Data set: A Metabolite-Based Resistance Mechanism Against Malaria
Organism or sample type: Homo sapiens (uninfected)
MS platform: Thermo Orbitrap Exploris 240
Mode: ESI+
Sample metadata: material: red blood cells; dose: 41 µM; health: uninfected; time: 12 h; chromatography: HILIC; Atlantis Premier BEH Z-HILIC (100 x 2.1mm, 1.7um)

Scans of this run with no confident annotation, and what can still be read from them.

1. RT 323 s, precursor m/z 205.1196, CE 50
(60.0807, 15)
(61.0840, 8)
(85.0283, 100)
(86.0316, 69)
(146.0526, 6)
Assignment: By mass alone: 85.0283 C4H5O2+, 60.0807 C3H10N+. The spectrum may be mixed.

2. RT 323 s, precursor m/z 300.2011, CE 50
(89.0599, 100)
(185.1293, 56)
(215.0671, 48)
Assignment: Ion formula probably C12H30NO7+. This ion alone may not settle the call.

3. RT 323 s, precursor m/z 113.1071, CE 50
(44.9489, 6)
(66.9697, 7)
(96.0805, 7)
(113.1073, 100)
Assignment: Ion C6H13N2+, likely [M+H]+ of C6H12N2; structure open.

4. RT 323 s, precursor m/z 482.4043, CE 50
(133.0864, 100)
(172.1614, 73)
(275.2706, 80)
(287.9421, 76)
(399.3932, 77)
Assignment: Ion formula probably C25H56NO7+. A better scan would help confirm this. Much of the strong signal is not assigned to this ion.

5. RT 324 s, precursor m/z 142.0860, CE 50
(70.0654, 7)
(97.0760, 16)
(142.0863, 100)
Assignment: Composition C7H12NO2+; not identified further. A better scan would help confirm this.

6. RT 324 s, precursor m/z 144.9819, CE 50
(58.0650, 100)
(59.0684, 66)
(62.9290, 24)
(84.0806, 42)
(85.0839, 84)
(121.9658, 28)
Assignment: Likely inorganic or metal-containing ion. A better scan would help confirm this. The spectrum may be mixed.

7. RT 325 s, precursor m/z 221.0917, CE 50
(94.0655, 5) C6H8N+
(130.0651, 52) C9H8N+ loss of C2H5NO3
(132.0443, 53) C8H6NO+ loss of C3H7NO2
(157.0757, 22) C10H9N2+ loss of CH2O2 + H2O
(158.0599, 77) C10H8NO+ loss of CH5NO2
(175.0865, 100) C10H11N2O+ loss of CH2O2
(204.0654, 5) C11H10NO3+ loss of NH3
(221.0930, 14) C11H13N2O3+ precursor
Assignment: Tentatively Oxindolylalanine, NC(CC1C(=O)Nc2ccccc21)C(=O)O (C11H12N2O3, [M+H]+).
Possible structures for C11H12N2O3 [M+H]+ (probability): Oxindolylalanine, NC(CC1C(=O)Nc2ccccc21)C(=O)O (64%); O=C(O)C1CC2c3ccccc3NOC2N1 (4%); 2-(3-amino-2-oxo-3,4-dihydro-1H-quinolin-4-yl)acetic acid, NC1C(=O)Nc2ccccc2C1CC(=O)O (4%); O=C(O)C1CC2(O)c3ccccc3NC2N1 (3%); none of these (25%)

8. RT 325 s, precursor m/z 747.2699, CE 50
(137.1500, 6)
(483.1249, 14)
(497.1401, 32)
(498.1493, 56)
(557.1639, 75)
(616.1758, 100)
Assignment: Ranked ion formulas (unconfirmed): C34H43N4O15+ (94% of fragment height).

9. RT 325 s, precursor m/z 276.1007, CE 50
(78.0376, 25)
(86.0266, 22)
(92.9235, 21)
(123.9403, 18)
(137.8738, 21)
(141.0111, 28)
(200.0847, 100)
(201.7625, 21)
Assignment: Not annotated.

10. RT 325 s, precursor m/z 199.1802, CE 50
(56.0076, 20)
(64.9221, 19)
(74.0966, 100) C4H12N+
(100.0761, 44) C5H10NO+ loss of C6H13N
(113.0124, 21)
Assignment: Ion C11H23N2O+, likely [M+H]+ of C11H22N2O; structure open.
Possible structures for C11H22N2O [M+H]+ (probability): 3-cyclohexyl-1,1-diethylurea, CCN(CC)C(=O)NC1CCCCC1 (37%); none of these (63%)

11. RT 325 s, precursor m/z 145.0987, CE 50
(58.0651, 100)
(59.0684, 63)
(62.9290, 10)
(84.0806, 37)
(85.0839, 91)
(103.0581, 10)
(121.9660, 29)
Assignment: By mass alone: 84.0806 C5H10N+, 58.0651 C3H8N+. The spectrum may be mixed.

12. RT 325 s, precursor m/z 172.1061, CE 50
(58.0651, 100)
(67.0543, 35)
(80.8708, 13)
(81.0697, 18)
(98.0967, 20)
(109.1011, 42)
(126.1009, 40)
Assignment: Precursor loses CH2O2 to 126.1009. By mass alone: 58.0651 C3H8N+. The spectrum may be mixed.

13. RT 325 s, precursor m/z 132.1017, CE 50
(44.0494, 7) C2H6N+ loss of C4H8O2
(69.0698, 13) C5H9+ loss of CH5NO2
(86.0963, 100) C5H12N+ loss of CH2O2
(132.1017, 5) C6H14NO2+ precursor
Assignment: Likely Leucine, CC(C)CC(N)C(=O)O or a close isomer (C6H13NO2, [M+H]+).
Possible structures for C6H13NO2 [M+H]+ (probability): Leucine, CC(C)CC(N)C(=O)O (41%); none of these (59%)

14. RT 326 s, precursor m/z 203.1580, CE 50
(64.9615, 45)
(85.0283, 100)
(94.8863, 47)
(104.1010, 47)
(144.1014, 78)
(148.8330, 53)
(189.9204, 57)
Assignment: Ion formula probably C9H20N3O2+. What was isolated is the M+1 isotope of that ion.

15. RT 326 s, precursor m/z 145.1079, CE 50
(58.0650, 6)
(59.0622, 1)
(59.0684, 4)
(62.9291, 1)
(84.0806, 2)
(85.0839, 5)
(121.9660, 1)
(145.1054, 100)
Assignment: By mass alone: 84.0806 C5H10N+, 58.0650 C3H8N+.

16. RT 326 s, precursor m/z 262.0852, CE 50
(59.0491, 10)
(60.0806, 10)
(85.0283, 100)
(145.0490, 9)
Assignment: Ranked ion formulas (unconfirmed): C9H16N3O4S+ (78% of fragment height); C17H12NO2+ (71% of fragment height). If right, neutral C9H15N3O4S, [M+H]+. Under C9H16N3O4S+: main product ions: 145.0490 C6H9O4+, 85.0283 C4H5O2+, 60.0806 C3H10N+, 59.0491 C3H7O+. The spectrum may be mixed.

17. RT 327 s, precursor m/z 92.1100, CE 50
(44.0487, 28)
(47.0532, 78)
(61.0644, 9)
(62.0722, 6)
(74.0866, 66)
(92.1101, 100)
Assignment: Precursor loses C2H7N to 47.0532.

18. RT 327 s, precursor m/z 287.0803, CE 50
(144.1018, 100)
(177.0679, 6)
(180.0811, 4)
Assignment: Ion formula probably C9H21O6P2+. A better scan would help confirm this. Much of the strong signal is not assigned to this ion. The spectrum may be mixed.

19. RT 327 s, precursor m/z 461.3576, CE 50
(67.9137, 29)
(86.0965, 100) C5H12N+
(132.1026, 41) C6H14NO2+
(162.8474, 31)
Assignment: Ion formula probably C24H49N2O6+.

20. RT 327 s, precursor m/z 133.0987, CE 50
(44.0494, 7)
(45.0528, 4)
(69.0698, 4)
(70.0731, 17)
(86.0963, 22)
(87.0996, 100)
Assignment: By mass alone: 86.0963 C5H12N+, 44.0494 C2H6N+. The spectrum may be mixed.

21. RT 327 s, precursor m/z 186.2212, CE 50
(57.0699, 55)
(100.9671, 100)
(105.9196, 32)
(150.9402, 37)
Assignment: Composition C12H28N+; not identified further. Much of the strong signal is not assigned to this ion. The spectrum may be mixed.

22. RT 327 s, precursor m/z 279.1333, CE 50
(60.0807, 43) C3H10N+
(146.0601, 42) C9H8NO+
(148.0391, 100) C8H6NO2+
(174.0557, 25) C10H8NO2+
(220.0619, 26)
(279.1323, 42) C14H19N2O4+ precursor
Assignment: Ion formula probably C14H19N2O4+.

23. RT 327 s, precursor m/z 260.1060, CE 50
(58.0652, 22) C3H8N+
(60.0806, 100) C3H10N+
(98.0239, 21) C4H4NO2+
(125.0174, 27) C5H5N2S+
(228.0986, 31)
Assignment: Ion formula probably C10H18N3O3S+. A better scan would help confirm this. The spectrum may be mixed.

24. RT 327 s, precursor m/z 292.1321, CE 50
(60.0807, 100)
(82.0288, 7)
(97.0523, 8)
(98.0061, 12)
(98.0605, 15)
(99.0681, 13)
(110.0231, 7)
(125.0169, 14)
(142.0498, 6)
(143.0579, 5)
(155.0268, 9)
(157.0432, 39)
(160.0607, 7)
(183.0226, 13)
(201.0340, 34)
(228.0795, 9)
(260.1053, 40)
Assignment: Ranked ion formulas (unconfirmed): C11H22N3O4S+ (80% of fragment height). If right, neutral C11H21N3O4S, [M+H]+. Under C11H22N3O4S+: assigned ions: 260.1053 C10H18N3O3S+, 228.0795 C9H14N3O2S+, 160.0607 C6H10NO4+, 157.0432 C6H9N2OS+, 155.0268 C6H7N2OS+, 142.0498 C6H8NO3+, 125.0169 C5H5N2S+, 110.0231 C5H4NO2+, 98.0605 C5H8NO+, 98.0061 C4H4NS+, 82.0288 C4H4NO+, 60.0807 C3H10N+. Precursor loses CH4O to 260.1053.

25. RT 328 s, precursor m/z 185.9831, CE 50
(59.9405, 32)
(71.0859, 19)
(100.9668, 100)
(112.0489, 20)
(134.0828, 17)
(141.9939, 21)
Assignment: Likely inorganic or metal-containing ion. A better scan would help confirm this.
